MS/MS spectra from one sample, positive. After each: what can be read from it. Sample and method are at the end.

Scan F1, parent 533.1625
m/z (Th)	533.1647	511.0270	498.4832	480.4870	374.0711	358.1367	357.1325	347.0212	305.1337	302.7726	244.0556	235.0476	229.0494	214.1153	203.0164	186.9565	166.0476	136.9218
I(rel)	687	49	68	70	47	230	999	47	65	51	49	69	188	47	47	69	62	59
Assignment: Best ion formula, uncertain: C24H30NaO12+. Retention 4.0 min.
Peaks: 533.1647 = C24H30NaO12+ precursor | 357.1325 = C20H21O6+ (loss of C4H9NaO6) | 347.0212 = C10H12NaO12+ (loss of C14H18) | 229.0494 = C13H9O4+ | 203.0164 = C5H8NaO7+

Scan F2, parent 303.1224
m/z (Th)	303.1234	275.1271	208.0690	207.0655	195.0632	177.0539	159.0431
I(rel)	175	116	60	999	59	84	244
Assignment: Tentatively mycophenolic acid, COc1c(C)c2c(c(O)c1CC=C(C)CCC(=O)O)C(=O)OC2 (C17H20O6, [M+H-H2O]+). Retention 4.9 min.
Chance of each structure for C17H20O6 [M+H-H2O]+: mycophenolic acid, COc1c(C)c2c(c(O)c1CC=C(C)CCC(=O)O)C(=O)OC2 54% | COc1c(C)c2c(c(O)c1CC=C(C)CCC(=O)O)CC(=O)O2 3% | something else 43%
Peaks: 303.1234 = C17H19O5+ precursor | 275.1271 = C16H19O4+ (loss of CO) | 207.0655 = C11H11O4+ (loss of C6H8O) | 177.0539 = C10H9O3+ (loss of C7H10O2) | 159.0431 = C10H7O2+ (loss of C7H12O3)

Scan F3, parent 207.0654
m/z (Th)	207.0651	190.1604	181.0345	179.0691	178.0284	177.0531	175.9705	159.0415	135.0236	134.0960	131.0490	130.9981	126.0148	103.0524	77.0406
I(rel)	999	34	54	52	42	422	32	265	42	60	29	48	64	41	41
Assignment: Best ion formula, uncertain: C11H11O4+. This spectrum alone may not be enough to confirm it. Retention 4.9 min.

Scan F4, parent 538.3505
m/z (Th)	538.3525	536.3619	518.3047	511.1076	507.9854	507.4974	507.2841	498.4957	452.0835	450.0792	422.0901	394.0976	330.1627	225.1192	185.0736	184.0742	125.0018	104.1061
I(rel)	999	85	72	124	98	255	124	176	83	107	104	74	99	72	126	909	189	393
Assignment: Best ion formula, uncertain: C26H53NO8P+. Retention 5.6 min.

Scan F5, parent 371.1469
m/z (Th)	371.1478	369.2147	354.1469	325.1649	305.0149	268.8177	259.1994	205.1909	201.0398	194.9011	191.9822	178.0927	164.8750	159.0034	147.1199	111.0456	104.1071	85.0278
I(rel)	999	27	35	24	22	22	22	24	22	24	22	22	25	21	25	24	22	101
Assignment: Composition C19H24NaO6+; not identified further. Another ion of the same compound would help confirm this. Retention 6.6 min.

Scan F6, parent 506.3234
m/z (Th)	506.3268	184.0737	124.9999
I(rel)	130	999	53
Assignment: Composition C25H49NO7P+; not identified further. A better scan would help confirm this. Retention 6.7 min.
Peaks: 506.3268 = C25H49NO7P+ precursor | 184.0737 = C5H15NO4P+ | 124.9999 = C2H6O4P+

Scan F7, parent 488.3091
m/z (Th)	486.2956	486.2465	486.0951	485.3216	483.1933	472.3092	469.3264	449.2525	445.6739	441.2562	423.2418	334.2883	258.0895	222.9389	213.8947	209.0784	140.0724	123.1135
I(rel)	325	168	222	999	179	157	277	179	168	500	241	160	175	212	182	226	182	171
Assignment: Best ion formula, uncertain: C23H48NNaO6P+. A better scan would help confirm this. Much of the strong signal is not assigned to this ion. Retention 8.4 min.

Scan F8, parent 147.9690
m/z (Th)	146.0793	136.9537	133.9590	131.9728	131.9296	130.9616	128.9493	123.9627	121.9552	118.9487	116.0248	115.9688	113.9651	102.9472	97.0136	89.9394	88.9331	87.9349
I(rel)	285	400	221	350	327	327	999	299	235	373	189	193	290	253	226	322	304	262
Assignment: Likely inorganic or metal-containing ion. Retention 15.0 min.

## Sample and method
Organism: Homo sapiens
Instrument: maXis 4G
Preparation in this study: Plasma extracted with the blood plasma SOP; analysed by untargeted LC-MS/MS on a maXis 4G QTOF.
Clinical group: liver cirrhosis
Material: blood plasma
Title: Nobel twin study blood plasma
Accession: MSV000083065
